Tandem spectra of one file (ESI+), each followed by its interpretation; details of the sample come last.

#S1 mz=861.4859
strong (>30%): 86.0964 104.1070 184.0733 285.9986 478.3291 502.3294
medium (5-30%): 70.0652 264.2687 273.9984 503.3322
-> By mass alone: 104.1070 C5H14NO+, 86.0964 C5H12N+, 70.0652 C4H8N+. Possible markers: 104.1070 (choline), 70.0652 (proline immonium). RT 729 s.

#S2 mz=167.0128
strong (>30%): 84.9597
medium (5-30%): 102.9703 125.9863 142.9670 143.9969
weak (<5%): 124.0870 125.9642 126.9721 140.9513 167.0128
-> Reads as inorganic or metal-containing ion. RT 730 s.

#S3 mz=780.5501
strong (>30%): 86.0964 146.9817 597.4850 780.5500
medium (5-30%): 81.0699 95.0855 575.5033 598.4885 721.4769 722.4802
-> Likely formula C42H80NO8P ([M+Na]+, ion C42H80NNaO8P+). Likely class: Glycerophospholipids. RT 731 s.
Peak assignments: 81.0699: C6H9+; 86.0964: C5H12N+; 95.0855: C7H11+; 146.9817: C2H5NaO4P+; 721.4769: C39H71NaO8P+ (loss of C3H9N); 780.5500: C42H80NNaO8P+ (precursor)

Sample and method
Sample origin: Baboon
Instrument: Q Exactive
Study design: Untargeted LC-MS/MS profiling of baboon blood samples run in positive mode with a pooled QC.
Preparation in this study: Polar C18 column, positive polarity, Q Exactive Plus, data-dependent MS2.
Material: blood
Method: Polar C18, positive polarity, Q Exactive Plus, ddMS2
Title: UTEP Baboon Blood Polar-C18 Positive-Polarity QExactivePlus ddMS2
